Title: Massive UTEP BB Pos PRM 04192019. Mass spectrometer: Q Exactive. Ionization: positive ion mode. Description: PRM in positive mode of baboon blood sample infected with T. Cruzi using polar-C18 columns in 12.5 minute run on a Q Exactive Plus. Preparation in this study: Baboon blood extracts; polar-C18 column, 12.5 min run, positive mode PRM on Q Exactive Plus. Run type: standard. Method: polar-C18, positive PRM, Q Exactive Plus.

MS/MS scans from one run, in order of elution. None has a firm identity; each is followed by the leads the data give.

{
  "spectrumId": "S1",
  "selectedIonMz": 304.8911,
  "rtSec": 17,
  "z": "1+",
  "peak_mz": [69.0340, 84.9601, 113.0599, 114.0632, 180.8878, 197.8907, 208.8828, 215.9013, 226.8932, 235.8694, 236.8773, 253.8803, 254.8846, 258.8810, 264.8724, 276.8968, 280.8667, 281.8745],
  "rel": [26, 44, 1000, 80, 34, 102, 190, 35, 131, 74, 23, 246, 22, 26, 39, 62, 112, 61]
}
Likely inorganic or metal-containing ion.

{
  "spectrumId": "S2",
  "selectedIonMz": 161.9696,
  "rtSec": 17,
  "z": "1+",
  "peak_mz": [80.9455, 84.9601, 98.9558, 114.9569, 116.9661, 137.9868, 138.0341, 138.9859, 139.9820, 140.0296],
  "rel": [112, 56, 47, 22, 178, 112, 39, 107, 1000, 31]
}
Likely inorganic or metal-containing ion.

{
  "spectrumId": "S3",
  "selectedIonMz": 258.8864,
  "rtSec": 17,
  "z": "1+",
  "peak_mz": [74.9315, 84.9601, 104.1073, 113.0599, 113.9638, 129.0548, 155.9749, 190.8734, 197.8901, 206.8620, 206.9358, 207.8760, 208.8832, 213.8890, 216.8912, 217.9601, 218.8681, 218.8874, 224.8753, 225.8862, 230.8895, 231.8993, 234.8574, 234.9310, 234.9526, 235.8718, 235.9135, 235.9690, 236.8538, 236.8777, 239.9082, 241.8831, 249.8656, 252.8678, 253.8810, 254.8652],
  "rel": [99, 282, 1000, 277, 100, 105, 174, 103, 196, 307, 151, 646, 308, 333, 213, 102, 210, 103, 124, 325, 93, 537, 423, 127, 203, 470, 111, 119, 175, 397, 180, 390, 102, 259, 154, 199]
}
Formula: undetermined. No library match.

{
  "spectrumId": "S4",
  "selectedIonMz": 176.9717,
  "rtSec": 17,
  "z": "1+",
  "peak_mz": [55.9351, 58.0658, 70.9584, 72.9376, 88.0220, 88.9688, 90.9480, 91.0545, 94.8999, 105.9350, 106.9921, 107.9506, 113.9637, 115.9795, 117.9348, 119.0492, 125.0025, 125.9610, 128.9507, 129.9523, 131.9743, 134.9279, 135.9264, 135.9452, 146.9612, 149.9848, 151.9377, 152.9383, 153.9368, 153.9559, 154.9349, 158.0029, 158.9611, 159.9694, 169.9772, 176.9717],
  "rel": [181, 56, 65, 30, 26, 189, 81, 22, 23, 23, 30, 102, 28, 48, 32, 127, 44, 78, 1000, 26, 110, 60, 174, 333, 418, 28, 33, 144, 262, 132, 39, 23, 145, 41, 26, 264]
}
Likely inorganic or metal-containing ion.

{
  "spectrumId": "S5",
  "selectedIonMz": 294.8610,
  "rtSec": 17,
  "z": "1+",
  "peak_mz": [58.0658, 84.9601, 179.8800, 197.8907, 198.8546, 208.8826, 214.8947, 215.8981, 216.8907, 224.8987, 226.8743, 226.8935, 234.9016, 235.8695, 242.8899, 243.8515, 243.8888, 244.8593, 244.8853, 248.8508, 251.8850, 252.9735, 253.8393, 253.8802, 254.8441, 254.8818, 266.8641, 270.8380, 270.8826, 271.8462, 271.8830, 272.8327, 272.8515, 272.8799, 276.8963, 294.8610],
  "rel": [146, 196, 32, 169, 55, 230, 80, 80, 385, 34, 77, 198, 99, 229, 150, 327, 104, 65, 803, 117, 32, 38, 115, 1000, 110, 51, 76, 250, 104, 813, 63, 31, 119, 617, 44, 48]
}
Likely inorganic or metal-containing ion.

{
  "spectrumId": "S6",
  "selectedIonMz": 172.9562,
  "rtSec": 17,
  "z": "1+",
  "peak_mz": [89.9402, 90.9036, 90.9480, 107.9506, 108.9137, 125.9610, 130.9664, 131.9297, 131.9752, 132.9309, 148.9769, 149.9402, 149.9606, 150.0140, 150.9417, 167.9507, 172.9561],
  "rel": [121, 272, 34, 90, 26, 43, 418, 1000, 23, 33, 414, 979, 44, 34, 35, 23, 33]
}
Likely inorganic or metal-containing ion.

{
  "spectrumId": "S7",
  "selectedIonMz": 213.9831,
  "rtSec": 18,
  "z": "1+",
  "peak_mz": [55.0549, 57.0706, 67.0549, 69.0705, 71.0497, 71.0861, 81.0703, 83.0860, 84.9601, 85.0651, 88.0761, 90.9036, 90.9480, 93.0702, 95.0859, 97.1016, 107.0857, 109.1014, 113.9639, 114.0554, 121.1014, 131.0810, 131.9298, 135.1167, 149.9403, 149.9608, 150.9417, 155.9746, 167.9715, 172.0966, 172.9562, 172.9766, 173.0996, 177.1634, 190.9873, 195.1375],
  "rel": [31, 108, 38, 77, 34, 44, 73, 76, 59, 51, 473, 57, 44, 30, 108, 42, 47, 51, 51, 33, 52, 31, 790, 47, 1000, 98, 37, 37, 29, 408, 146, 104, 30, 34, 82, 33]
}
Likely inorganic or metal-containing ion. A better scan would help confirm this.

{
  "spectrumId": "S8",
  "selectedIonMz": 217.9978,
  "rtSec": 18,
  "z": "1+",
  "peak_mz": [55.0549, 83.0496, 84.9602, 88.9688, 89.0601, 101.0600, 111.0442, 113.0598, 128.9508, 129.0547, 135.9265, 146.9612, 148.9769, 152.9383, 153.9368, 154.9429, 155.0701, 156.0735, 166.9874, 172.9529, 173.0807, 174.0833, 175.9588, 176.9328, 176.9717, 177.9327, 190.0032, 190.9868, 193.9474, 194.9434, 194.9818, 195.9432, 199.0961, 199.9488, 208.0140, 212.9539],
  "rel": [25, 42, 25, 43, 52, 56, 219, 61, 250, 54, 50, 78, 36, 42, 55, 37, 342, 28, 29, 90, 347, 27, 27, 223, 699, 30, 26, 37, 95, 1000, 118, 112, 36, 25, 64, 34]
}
Likely inorganic or metal-containing ion.

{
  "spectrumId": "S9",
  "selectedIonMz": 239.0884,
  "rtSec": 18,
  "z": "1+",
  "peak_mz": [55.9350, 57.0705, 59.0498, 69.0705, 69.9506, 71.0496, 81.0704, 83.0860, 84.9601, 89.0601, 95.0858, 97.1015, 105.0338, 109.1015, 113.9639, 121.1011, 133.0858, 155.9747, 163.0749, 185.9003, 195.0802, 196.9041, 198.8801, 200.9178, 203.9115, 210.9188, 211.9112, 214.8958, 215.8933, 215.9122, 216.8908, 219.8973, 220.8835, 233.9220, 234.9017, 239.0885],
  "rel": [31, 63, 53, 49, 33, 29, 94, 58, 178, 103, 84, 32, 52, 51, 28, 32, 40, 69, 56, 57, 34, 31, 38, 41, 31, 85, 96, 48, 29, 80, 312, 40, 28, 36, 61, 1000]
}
Ion formula probably C10H16NaO5+. Another ion of the same compound would help confirm this.

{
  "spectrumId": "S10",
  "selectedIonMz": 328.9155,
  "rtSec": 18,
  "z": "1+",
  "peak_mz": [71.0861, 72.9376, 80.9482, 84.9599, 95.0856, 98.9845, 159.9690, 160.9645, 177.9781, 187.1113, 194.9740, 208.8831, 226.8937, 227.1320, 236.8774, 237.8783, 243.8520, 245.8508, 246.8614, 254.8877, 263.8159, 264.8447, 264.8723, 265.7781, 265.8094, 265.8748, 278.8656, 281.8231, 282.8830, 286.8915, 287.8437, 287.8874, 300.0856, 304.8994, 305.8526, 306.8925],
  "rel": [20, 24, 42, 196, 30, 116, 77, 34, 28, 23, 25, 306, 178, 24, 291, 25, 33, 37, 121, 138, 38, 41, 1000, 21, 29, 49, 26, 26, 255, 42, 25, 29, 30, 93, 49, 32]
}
Likely inorganic or metal-containing ion.

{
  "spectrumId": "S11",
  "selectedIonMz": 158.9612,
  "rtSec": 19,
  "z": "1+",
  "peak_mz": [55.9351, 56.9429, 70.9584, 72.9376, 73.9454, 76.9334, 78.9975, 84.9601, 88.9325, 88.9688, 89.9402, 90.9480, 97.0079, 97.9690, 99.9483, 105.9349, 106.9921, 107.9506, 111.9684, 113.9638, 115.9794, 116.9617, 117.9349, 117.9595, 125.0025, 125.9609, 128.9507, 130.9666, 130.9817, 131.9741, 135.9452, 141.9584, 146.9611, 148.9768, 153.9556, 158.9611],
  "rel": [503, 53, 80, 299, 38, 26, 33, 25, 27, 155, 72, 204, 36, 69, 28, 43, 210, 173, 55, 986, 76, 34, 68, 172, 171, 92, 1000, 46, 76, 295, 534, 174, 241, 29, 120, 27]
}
Likely inorganic or metal-containing ion.

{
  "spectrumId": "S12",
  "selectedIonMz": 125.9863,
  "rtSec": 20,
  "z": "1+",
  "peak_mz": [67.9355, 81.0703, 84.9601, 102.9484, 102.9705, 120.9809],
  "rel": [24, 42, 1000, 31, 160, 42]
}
Likely calcium adduct ion: CaC3H4NO2+.

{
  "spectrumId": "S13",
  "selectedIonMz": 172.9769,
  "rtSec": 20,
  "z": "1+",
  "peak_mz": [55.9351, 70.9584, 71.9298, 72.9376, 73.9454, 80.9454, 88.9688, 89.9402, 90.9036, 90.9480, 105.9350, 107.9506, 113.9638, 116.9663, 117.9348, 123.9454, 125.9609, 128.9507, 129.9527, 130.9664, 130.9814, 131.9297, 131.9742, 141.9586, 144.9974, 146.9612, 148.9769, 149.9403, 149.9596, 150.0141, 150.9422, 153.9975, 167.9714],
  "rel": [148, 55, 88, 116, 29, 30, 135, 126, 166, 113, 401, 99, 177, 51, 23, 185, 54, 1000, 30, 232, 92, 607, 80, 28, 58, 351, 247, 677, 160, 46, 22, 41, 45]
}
Likely inorganic or metal-containing ion.

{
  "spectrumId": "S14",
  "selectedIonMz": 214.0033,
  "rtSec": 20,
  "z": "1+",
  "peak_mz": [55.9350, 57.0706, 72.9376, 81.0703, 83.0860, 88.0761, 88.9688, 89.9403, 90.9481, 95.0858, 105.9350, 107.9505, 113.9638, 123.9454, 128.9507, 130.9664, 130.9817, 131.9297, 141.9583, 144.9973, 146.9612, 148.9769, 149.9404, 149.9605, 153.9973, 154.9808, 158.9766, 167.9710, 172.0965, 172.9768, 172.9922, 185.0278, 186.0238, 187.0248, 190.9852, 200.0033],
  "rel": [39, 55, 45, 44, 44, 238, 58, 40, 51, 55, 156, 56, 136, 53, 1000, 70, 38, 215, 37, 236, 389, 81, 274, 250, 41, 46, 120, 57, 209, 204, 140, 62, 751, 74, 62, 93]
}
Likely inorganic or metal-containing ion.

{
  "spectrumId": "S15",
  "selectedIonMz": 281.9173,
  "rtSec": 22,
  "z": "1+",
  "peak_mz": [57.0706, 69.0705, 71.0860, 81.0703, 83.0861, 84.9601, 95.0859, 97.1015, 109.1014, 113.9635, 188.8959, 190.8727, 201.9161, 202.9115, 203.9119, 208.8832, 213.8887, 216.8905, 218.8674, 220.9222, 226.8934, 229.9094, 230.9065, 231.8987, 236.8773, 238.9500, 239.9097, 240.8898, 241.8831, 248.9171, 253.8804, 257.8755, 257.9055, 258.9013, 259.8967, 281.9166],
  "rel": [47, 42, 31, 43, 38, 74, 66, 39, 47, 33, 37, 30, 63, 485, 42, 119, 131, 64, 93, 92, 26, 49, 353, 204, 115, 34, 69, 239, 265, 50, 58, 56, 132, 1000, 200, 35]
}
Likely inorganic or metal-containing ion.
